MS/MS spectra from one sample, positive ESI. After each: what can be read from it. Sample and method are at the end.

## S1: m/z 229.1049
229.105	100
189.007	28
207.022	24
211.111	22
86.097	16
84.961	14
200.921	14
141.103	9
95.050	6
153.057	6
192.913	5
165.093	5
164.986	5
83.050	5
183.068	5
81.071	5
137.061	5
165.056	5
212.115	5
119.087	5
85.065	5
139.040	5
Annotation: Low-mass fragments fit 85.065 C5H9O+. Eluted at 0.7 min.

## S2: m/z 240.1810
103.075	100	C5H11O2+
147.102	18	C7H15O3+
223.158	12
104.080	6
223.098	5
177.091	4
205.123	4
89.061	3
223.135	3
107.087	3
135.082	3
195.104	3
119.087	3
95.087	3
163.078	3
99.045	3
133.087	3
93.071	3
121.102	3
149.098	2
81.071	2
133.103	2
Annotation: Tetraglyme, COCCOCCOCCOCCOC; C10H22O5, [M+NH4]+. No standard was run. Likely class: Organooxygen compounds. A better scan would help confirm this. Confidence 0.91. Eluted at 2.3 min.
Ranked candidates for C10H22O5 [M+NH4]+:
  0.91 Tetraglyme, COCCOCCOCCOCCOC
  0.09 none of these

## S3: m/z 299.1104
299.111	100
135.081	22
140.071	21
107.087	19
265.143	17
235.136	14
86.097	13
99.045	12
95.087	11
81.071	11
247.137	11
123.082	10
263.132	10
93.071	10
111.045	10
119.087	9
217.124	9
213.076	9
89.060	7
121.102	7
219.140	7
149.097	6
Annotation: Low-mass fragments fit 140.071 C7H10NO2+, 135.081 C9H11O+, 89.060 C4H9O2+, 86.097 C5H12N+. Commonly read as 89.060 (polyethylene glycol unit), 86.097 (leucine or isoleucine immonium), though other structures fit. Eluted at 2.7 min.

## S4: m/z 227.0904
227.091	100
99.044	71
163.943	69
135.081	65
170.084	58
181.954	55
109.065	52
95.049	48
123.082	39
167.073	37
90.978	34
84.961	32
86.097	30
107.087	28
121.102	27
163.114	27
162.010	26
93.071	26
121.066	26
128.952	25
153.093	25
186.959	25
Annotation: Low-mass fragments fit 135.081 C9H11O+, 109.065 C7H9O+, 99.044 C5H7O2+, 95.049 C6H7O+. Eluted at 1.8 min.

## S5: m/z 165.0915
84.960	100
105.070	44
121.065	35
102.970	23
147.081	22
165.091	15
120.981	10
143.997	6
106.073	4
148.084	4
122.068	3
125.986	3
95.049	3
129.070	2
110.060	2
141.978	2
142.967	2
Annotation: C10H13O2+; most likely C10H12O2 as [M+H]+. No structure assigned. Much of the strong signal is not assigned to this ion. Eluted at 2.5 min.

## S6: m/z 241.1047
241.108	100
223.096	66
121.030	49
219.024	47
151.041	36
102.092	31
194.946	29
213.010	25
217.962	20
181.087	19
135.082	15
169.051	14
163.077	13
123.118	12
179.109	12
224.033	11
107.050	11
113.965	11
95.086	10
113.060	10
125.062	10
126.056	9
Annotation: Low-mass fragments fit 113.060 C6H9O2+, 95.086 C7H11+. Eluted at 1.5 min.

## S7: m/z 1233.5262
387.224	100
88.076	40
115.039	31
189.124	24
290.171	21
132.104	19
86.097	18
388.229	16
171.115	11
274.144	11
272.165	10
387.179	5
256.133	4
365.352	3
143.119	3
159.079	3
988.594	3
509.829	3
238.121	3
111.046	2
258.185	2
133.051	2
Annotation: Low-mass fragments fit 115.039 C5H7O3+, 88.076 C4H10NO+, 86.097 C5H12N+. Commonly read as 86.097 (leucine or isoleucine immonium), though other structures fit. Eluted at 2.1 min.

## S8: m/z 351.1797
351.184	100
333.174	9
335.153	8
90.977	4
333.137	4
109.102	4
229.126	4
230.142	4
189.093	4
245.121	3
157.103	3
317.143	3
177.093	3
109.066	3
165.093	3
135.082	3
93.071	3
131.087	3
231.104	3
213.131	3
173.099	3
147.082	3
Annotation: Low-mass fragments fit 93.071 C7H9+. Eluted at 2.5 min.

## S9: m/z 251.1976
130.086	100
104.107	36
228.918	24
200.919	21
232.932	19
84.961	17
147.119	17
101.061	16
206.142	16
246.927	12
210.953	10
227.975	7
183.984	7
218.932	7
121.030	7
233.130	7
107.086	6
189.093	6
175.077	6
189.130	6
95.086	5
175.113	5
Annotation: Low-mass fragments fit 104.107 C5H14NO+. Commonly read as 104.107 (choline), though other structures fit. Eluted at 1.4 min.

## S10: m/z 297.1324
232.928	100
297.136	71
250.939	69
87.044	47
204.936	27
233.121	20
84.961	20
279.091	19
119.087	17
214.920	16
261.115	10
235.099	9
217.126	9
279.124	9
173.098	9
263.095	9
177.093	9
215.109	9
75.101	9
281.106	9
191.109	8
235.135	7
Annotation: Low-mass fragments fit 87.044 C4H7O2+. Eluted at 2.0 min.

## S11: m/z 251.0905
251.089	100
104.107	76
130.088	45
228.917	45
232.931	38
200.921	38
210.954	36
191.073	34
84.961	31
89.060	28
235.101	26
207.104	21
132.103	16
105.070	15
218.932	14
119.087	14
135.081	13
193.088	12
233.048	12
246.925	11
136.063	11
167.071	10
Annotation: Low-mass fragments fit 167.071 C9H11O3+, 135.081 C9H11O+, 105.070 C8H9+, 104.107 C5H14NO+, 89.060 C4H9O2+. Commonly read as 104.107 (choline), 89.060 (polyethylene glycol unit), though other structures fit. Eluted at 1.7 min.

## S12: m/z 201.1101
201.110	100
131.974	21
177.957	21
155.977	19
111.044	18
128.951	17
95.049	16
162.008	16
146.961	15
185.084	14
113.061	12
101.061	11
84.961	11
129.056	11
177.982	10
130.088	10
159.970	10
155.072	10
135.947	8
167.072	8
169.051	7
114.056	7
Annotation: The ion at 101.061 would be the monomer if this is a proton-bound dimer. Eluted at 1.0 min.

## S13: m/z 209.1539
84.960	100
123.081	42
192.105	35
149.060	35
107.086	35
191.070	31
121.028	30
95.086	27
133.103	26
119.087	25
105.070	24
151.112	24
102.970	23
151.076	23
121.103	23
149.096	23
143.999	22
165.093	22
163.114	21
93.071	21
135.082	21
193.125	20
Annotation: Composition C13H21O2+; not identified further. Much of the strong signal is not assigned to this ion. Eluted at 2.6 min.

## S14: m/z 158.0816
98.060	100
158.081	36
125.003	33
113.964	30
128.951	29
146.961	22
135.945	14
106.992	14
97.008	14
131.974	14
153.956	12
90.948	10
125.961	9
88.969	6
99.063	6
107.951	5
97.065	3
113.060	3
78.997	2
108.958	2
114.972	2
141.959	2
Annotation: C7H12NO3+; most likely C7H11NO3 as [M+H]+. No structure assigned. Much of the strong signal is not assigned to this ion. Eluted at 0.8 min.

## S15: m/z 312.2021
101.060	100	C5H9O2+
89.060	14	C4H9O2+
266.915	10
145.088	8
288.932	7
102.064	7
248.904	7
133.087	4
87.045	3
117.056	3
84.961	3
295.121	3
165.092	3
220.907	2
210.923	2
192.913	2
189.115	2
155.154	2
100.076	2
Annotation: Tentative composition C13H30NO7+. The call may need more than this one scan. Confidence 0.67. Eluted at 1.8 min.

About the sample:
Organism or sample type: Zea mays with Bacillus subtilis
Mass spectrometer: Q-Exactive
Preparation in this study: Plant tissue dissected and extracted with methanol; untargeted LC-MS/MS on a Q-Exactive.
Sample metadata: material: corn plant tissue; extract: methanol; treatment: Bacillus subtilis inoculation
Project: Corn-Bacillus Interaction V
Repository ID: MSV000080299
